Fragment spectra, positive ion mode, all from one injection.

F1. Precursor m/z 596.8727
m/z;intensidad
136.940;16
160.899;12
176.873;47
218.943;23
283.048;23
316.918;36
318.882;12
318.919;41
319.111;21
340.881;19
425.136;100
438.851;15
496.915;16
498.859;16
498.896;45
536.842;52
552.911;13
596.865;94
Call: Likely inorganic or metal-containing ion. A better scan would help confirm this. Elutes at 0.5 min.

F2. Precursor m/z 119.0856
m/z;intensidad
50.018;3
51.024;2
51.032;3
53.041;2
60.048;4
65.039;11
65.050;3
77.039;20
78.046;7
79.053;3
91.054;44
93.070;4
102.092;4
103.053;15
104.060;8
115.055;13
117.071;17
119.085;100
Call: Composition C9H11+; not identified further. May be an in-source fragment. Elutes at 0.6 min.

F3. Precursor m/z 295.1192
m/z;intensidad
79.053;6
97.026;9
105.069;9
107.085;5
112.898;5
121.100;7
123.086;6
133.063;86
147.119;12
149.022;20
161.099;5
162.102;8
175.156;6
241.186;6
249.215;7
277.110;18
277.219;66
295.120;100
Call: Fragments with one fitting formula: 162.102 C9H12N3+, 121.100 C9H13+, 107.085 C8H11+, 105.069 C8H9+, 79.053 C6H7+. Elutes at 0.6 min.

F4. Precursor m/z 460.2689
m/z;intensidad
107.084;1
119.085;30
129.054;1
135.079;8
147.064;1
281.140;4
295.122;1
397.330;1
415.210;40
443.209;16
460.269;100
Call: Best ion formula, uncertain: C26H38NO6+. Elutes at 0.7 min.
Fragment ions: 119.085: C9H11+; 281.140: C18H19NO2+•; 415.210: C24H31O6+; 460.269: C26H38NO6+ precursor

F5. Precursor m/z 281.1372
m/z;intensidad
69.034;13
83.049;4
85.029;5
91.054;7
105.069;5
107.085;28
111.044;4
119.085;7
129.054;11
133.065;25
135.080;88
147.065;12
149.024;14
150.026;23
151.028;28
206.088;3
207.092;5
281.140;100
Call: Likely formula C15H20O5 ([M+H]+, ion C15H21O5+). Elutes at 0.7 min.
Fragment ions: 69.034: C4H5O+; 83.049: C5H7O+; 85.029: C4H5O2+; 91.054: C7H7+; 105.069: C8H9+; 107.085: C8H11+; 111.044: C6H7O2+; 119.085: C9H11+; 129.054: C6H9O3+; 133.065: C9H9O+; 135.080: C9H11O+; 147.065: C6H11O4+; 149.024: C8H5O3+; 281.140: C15H21O5+ precursor

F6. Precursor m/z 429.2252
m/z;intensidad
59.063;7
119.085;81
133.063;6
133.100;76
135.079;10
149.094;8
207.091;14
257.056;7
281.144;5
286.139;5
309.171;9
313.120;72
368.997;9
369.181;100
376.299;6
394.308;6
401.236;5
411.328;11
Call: Fragments with one fitting formula: 133.100 C10H13+, 119.085 C9H11+. Elutes at 0.8 min.

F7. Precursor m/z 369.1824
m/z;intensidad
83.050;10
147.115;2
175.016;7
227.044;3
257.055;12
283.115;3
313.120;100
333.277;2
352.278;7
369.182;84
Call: Best ion formula, uncertain: C21H25N2O4+. A better scan would help confirm this. Elutes at 0.8 min.

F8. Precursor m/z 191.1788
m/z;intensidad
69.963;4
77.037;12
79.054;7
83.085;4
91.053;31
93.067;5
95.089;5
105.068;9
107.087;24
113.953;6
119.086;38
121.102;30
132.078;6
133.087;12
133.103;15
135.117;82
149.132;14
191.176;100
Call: Precursor loses C3H6 to 149.132, C4H8 to 135.117. Fragments with one fitting formula: 149.132 C11H17+, 135.117 C10H15+, 119.086 C9H11+, 79.054 C6H7+. Elutes at 0.8 min.

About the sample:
This injection: method: reversed-phase LC-MS positive mode QTOF; run type: pooled QC
Data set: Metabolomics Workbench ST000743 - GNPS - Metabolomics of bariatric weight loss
